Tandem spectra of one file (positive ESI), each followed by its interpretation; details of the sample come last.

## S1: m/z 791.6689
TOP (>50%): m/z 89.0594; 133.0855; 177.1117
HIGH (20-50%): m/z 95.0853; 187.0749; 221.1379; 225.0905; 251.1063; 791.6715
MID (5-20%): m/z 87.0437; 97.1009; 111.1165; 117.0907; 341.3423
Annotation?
By mass alone: 117.0907 C6H13O2+, 111.1165 C8H15+, 97.1009 C7H13+, 95.0853 C7H11+, 89.0594 C4H9O2+, 87.0437 C4H7O2+. The spectrum may be mixed. Observed at 13.0 min. Energy setting: 35.

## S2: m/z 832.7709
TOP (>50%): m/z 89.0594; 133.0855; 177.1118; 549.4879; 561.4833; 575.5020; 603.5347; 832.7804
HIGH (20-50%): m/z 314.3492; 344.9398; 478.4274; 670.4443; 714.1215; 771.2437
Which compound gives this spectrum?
By mass alone: 89.0594 C4H9O2+. Observed at 13.0 min. Energy setting: 35.

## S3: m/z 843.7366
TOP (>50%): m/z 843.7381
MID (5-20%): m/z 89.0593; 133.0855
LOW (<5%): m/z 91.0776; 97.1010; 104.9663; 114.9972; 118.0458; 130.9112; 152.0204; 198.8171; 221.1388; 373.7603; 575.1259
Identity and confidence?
Ion formula probably C52H100NaO6+. The spectrum may be mixed. Observed at 13.0 min. Energy setting: 35.
Fragment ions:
m/z 97.1010 C7H13+
m/z 843.7381 precursor

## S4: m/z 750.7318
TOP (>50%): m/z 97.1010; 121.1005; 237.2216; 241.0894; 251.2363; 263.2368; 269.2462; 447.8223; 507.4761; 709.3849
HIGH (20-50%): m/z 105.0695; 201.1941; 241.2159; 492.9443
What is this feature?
Ion formula probably C48H96NO4+. Observed at 13.0 min. Energy setting: 35.
Fragment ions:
m/z 97.1010 C7H13+
m/z 105.0695 C8H9+
m/z 121.1005 C9H13+
m/z 237.2216 C16H29O+
m/z 241.2159 C15H29O2+
m/z 251.2363 C17H31O+
m/z 263.2368 C18H31O+
m/z 269.2462 C17H33O2+
m/z 507.4761 C33H63O3+

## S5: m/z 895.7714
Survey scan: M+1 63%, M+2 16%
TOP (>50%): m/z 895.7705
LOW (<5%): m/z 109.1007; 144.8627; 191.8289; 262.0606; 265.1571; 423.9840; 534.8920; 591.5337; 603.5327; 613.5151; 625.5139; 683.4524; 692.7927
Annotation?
Ion C56H104NaO6+, likely [M+Na]+ of C56H104O6; structure open. This scan alone may not settle the call. Observed at 13.1 min. Energy setting: 35.
Fragment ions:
m/z 109.1007 C8H13+
m/z 265.1571 C19H21O+
m/z 591.5337 C38H71O4+
m/z 625.5139 C39H70NaO4+
m/z 895.7705 precursor

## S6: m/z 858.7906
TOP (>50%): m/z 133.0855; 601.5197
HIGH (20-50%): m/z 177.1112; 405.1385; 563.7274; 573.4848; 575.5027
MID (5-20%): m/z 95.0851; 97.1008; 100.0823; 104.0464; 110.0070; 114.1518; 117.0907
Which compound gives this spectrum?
Ion formula probably C55H104NO5+. The spectrum may be mixed. Observed at 13.1 min. Energy setting: 35.
Fragment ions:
m/z 95.0851 C7H11+
m/z 97.1008 C7H13+
m/z 117.0907 C6H13O2+
m/z 573.4848 C37H65O4+
m/z 575.5027 C37H67O4+
m/z 601.5197 C39H69O4+

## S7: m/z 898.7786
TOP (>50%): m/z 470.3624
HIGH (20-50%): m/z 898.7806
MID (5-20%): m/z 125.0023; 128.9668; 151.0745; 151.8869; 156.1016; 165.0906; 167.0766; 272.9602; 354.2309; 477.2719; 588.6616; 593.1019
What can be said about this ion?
Ion formula probably C55H105NNaO6+. Another ion of the same compound would help confirm this. Observed at 13.1 min. Energy setting: 35.
Fragment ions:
m/z 151.0745 C9H11O2+
m/z 156.1016 C8H14NO2+
m/z 165.0906 C10H13O2+
m/z 470.3624 C30H48NO3+
m/z 898.7806 precursor

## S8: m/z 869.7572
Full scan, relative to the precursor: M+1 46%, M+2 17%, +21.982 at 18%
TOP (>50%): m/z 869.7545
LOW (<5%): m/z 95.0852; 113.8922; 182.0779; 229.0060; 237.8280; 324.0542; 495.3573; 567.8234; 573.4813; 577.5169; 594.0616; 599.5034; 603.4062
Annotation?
Composition C54H102NaO6+; not identified further. Another ion of the same compound would help confirm this. Observed at 13.1 min. Energy setting: 35.

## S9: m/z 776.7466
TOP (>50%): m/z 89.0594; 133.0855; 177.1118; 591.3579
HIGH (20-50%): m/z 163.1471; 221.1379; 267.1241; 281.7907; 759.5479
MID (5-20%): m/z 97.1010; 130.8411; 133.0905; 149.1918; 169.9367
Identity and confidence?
By mass alone: 163.1471 C12H19+, 97.1010 C7H13+, 89.0594 C4H9O2+. The spectrum may be mixed. Observed at 13.1 min. Energy setting: 35.

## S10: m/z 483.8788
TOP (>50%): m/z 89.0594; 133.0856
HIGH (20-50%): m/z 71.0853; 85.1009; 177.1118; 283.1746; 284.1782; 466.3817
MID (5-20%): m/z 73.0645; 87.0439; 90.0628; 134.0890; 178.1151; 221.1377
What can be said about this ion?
By mass alone: 89.0594 C4H9O2+, 87.0439 C4H7O2+, 85.1009 C6H13+, 73.0645 C4H9O+, 71.0853 C5H11+. The spectrum may be mixed. Observed at 13.1 min. Energy setting: 35.

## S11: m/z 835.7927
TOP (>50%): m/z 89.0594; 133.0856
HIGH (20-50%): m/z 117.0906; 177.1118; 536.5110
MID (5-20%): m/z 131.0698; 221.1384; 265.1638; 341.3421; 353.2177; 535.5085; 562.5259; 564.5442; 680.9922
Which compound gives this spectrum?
Ion formula probably C53H104NO5+. The spectrum may be mixed. Observed at 13.1 min. Energy setting: 35.

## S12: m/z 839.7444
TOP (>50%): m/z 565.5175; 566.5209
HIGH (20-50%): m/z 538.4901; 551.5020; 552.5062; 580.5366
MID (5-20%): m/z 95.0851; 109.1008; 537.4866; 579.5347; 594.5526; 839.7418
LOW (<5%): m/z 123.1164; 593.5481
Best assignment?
Ion formula probably C53H100NaO5+. Another ion of the same compound would help confirm this. Observed at 13.1 min. Energy setting: 35.

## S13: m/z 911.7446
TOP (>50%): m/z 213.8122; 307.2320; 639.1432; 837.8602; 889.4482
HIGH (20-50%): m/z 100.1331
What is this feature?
Composition C56H104KO6+; not identified further. Another ion of the same compound would help confirm this. Some main peaks are unassigned, so the spectrum may be mixed. Observed at 13.1 min. Energy setting: 35.

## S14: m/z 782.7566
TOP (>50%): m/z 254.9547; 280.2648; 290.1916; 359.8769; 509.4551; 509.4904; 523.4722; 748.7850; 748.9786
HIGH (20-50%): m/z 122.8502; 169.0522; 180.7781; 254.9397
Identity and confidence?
Ion formula probably C49H100NO5+. Observed at 13.2 min. Energy setting: 35.

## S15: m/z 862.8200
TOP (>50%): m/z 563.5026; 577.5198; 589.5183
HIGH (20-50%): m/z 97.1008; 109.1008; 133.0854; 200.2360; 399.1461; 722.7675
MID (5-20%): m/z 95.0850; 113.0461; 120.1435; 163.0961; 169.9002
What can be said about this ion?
Ion formula probably C55H108NO5+. This scan alone may not settle the call. Observed at 13.2 min. Energy setting: 35.

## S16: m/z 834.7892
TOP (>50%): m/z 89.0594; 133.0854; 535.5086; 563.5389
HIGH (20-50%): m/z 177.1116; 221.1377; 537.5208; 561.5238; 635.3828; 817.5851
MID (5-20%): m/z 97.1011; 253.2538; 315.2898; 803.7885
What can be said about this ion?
Ion formula probably C53H104NO5+. The spectrum may be mixed. Observed at 13.2 min. Energy setting: 35.
Fragment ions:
m/z 97.1011 C7H13+
m/z 535.5086 C35H67O3+
m/z 537.5208 C35H69O3+
m/z 561.5238 C37H69O3+
m/z 563.5389 C37H71O3+

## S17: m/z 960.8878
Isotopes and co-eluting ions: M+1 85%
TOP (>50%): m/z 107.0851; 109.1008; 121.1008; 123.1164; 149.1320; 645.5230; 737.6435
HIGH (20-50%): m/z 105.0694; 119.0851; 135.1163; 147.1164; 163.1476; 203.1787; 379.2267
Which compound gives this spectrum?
By mass alone: 163.1476 C12H19+, 149.1320 C11H17+, 147.1164 C11H15+, 135.1163 C10H15+, 123.1164 C9H15+, 121.1008 C9H13+, 119.0851 C9H11+, 109.1008 C8H13+, 107.0851 C8H11+, 105.0694 C8H9+. Observed at 13.2 min. Energy setting: 35.

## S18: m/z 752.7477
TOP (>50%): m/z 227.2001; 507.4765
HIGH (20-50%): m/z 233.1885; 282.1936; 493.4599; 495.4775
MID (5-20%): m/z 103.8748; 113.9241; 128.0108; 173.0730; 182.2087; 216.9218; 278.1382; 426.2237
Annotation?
Candidate ion formulas, none certain: C48H98NO4+ (score 0.45, explains 38%). Observed at 13.2 min. Energy setting: 35.

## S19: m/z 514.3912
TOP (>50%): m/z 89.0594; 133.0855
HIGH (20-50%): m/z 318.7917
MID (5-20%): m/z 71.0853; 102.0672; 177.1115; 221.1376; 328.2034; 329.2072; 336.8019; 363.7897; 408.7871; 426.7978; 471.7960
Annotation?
By mass alone: 89.0594 C4H9O2+, 71.0853 C5H11+. Observed at 13.2 min. Energy setting: 35.

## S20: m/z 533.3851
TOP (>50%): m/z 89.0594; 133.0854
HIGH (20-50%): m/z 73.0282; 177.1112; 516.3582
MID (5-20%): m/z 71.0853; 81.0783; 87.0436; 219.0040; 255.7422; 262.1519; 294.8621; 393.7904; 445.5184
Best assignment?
By mass alone: 89.0594 C4H9O2+, 87.0436 C4H7O2+, 73.0282 C3H5O2+, 71.0853 C5H11+. The spectrum may be mixed. Observed at 13.2 min. Energy setting: 35.

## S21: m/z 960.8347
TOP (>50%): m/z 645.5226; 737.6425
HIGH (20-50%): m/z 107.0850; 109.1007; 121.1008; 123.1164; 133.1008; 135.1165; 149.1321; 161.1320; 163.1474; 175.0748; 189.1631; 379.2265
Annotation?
By mass alone: 163.1474 C12H19+, 161.1320 C12H17+, 149.1321 C11H17+, 135.1165 C10H15+, 123.1164 C9H15+, 121.1008 C9H13+, 109.1007 C8H13+, 107.0850 C8H11+. The spectrum may be mixed. Observed at 13.2 min. Energy setting: 35.

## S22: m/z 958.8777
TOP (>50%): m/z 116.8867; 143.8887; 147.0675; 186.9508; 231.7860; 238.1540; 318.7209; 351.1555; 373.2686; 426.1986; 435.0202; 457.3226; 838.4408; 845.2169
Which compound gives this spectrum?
Ion formula probably C61H116NO6+. Some main peaks are unassigned, so the spectrum may be mixed. Observed at 13.3 min. Energy setting: 35.

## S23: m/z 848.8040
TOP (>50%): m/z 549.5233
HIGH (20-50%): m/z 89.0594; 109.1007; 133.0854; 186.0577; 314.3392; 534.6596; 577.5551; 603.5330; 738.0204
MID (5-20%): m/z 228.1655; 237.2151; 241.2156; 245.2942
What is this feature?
Ion formula probably C54H106NO5+. Observed at 13.3 min. Energy setting: 35.

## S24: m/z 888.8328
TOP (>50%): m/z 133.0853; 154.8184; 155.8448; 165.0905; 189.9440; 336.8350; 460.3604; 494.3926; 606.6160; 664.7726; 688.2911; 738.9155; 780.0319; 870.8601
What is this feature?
Ion formula probably C57H110NO5+. This scan alone may not settle the call. Some main peaks are unassigned, so the spectrum may be mixed. Observed at 13.3 min. Energy setting: 35.

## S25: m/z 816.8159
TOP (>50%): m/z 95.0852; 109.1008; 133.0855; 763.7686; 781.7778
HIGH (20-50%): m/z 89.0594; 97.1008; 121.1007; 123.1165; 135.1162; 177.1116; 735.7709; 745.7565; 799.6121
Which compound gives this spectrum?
Ion formula probably C54H106NO3+. The spectrum may be mixed. Observed at 13.3 min. Energy setting: 35.
Candidates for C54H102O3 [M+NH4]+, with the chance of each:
10% C=CCCCCCCCCCCCCCCCC(O)C(CC=CCCCCC)OC(CC=CCCCCC)C(O)CCCCCCCCCCCCCCCC=C
7% C=C1C(=O)OC(C)(CCCCCCCCCCCCCCCCCCCCCCCCCCCCCCCCCCCCC=CCCCCCCCCCC)C1O (in silico)
5% 3-pentacont-1-enyloxolane-2,5-dione, CCCCCCCCCCCCCCCCCCCCCCCCCCCCCCCCCCCCCCCCCCCCCCCCC=CC1CC(=O)OC1=O
78% not listed
Fragment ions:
m/z 95.0852 C7H11+
m/z 97.1008 C7H13+
m/z 109.1008 C8H13+
m/z 121.1007 C9H13+
m/z 123.1165 C9H15+
m/z 135.1162 C10H15+
m/z 735.7709 C53H99+
m/z 745.7565 C54H97+
m/z 763.7686 C54H99O+
m/z 781.7778 C54H101O2+

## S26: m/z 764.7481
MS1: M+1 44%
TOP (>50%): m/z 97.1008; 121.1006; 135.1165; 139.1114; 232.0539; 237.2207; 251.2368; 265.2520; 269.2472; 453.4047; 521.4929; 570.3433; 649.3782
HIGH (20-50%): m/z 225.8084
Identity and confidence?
Ion C49H98NO4+, likely [M+NH4]+ of C49H94O4; structure open. Observed at 13.3 min. Energy setting: 35.
Fragment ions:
m/z 97.1008 C7H13+
m/z 121.1006 C9H13+
m/z 135.1165 C10H15+
m/z 139.1114 C9H15O+
m/z 237.2207 C16H29O+
m/z 251.2368 C17H31O+
m/z 265.2520 C18H33O+
m/z 269.2472 C17H33O2+
m/z 521.4929 C34H65O3+

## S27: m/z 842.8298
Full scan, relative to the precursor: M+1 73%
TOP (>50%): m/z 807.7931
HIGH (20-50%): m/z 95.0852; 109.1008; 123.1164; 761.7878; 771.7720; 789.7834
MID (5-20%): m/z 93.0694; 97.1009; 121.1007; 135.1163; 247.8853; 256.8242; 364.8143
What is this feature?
Ion formula probably C56H108NO3+. Observed at 13.3 min. Energy setting: 35.
Fragment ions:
m/z 93.0694 C7H9+
m/z 95.0852 C7H11+
m/z 97.1009 C7H13+
m/z 109.1008 C8H13+
m/z 121.1007 C9H13+
m/z 123.1164 C9H15+
m/z 135.1163 C10H15+
m/z 761.7878 C55H101+
m/z 771.7720 C56H99+
m/z 789.7834 C56H101O+
m/z 807.7931 C56H103O2+

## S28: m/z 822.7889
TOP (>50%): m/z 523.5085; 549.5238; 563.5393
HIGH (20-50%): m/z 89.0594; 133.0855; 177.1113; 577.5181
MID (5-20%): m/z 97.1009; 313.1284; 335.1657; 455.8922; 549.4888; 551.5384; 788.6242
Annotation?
Ion formula probably C52H104NO5+. This scan alone may not settle the call. The spectrum may be mixed. Observed at 13.3 min. Energy setting: 35.
Fragment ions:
m/z 97.1009 C7H13+
m/z 523.5085 C34H67O3+
m/z 549.5238 C36H69O3+
m/z 551.5384 C36H71O3+
m/z 563.5393 C37H71O3+

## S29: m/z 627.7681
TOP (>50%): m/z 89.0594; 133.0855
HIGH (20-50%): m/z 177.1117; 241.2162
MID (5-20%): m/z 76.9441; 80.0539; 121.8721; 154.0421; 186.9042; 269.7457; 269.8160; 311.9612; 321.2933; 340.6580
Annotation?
By mass alone: 89.0594 C4H9O2+. Observed at 13.3 min. Energy setting: 35.

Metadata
Source: Homo sapiens
Acquired on: Obitrap ID-X Tribrid
Clinical group: deceased body donor
Decomposition stage: Skeletonised
Method: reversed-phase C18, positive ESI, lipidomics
Material: tibial bone
Time: 219 days post-mortem
Project: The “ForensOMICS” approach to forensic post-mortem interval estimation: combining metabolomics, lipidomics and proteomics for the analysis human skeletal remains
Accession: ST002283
